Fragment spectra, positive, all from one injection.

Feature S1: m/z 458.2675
BIG PEAKS, > 40 %: 162.091 [C10H12NO+], 164.107 [C10H14NO+], 458.268 [C30H36NO3+ precursor]
MID-SIZE PEAKS, 10–40 %: 89.060, 121.064 [C8H9O+], 147.080 [C10H11O+], 160.075 [C10H10NO+], 163.111 [C11H15O+], 264.101 [C17H14NO2+], 265.109 [C17H15NO2+•], 293.141 [C19H19NO2+•], 293.177 [C20H23NO+•], 296.163 [C19H22NO2+], 308.164 [C20H22NO2+], 415.214 [C27H29NO3+•]
SMALL PEAKS, ≤ 10 %: 119.085 [C9H11+], 132.081 [C9H10N+], 133.064 [C9H9O+], 133.086, 134.096 [C9H12N+], 144.081 [C10H10N+], 145.064 [C10H9O+], 161.083, 165.091 [C10H13O2+], 253.123, 266.117 [C17H16NO2+], 267.125 [C17H17NO2+•], 278.153 [C19H20NO+], 291.231, 292.133 [C19H18NO2+], 292.169 [C20H22NO+], 295.168 [C20H23O2+], 315.180, 388.189 [C25H26NO3+ loss of C5H10], 416.222 [C27H30NO3+ loss of C3H6], 441.319
Interpretation: Best ion formula, uncertain: C30H36NO3+. This ion alone may not settle the call. Retention 341 s.

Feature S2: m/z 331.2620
BIG PEAKS, > 40 %: 331.262 [C22H35O2+ precursor]
MID-SIZE PEAKS, 10–40 %: 81.070 [C6H9+], 91.054 [C7H7+], 93.070 [C7H9+], 95.085 [C7H11+], 105.070 [C8H9+], 109.101 [C8H13+], 119.085 [C9H11+], 121.101 [C9H13+], 131.085 [C10H11+], 133.101 [C10H13+], 145.101 [C11H13+], 175.148 [C13H19+], 203.179 [C15H23+]
SMALL PEAKS, ≤ 10 %: 79.054 [C6H7+], 83.086 [C6H11+], 107.085 [C8H11+], 117.070 [C9H9+], 123.117 [C9H15+], 129.069 [C10H9+], 135.117 [C10H15+], 141.069 [C11H9+], 147.116 [C11H15+], 149.132 [C11H17+], 159.117 [C12H15+], 161.132 [C12H17+], 183.116, 189.163 [C14H21+], 201.163 [C15H21+], 211.148, 215.178 [C16H23+], 217.195 [C16H25+], 238.122, 239.130, 295.241 [C22H31+ loss of 2 H2O], 313.250
Interpretation: Likely formula C22H34O2 ([M+H]+, ion C22H35O2+). Retention 343 s.

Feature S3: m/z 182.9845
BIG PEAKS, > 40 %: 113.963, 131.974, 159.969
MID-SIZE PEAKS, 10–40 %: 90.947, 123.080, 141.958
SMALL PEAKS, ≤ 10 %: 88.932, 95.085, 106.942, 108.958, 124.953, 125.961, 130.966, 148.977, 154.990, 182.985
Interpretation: Reads as inorganic or metal-containing ion. Retention 340 s.

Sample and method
Organism: Homo sapiens
Mass spectrometer: Q Exactive
Preparation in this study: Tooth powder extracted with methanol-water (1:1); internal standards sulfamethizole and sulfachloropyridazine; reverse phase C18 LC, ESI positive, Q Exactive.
This injection: extract: methanol-water (1:1); material: tooth powder; clinical group: no disease reported; method: C18 reverse phase, ESI positive, Q Exactive
Project: phase2 1000 teeth
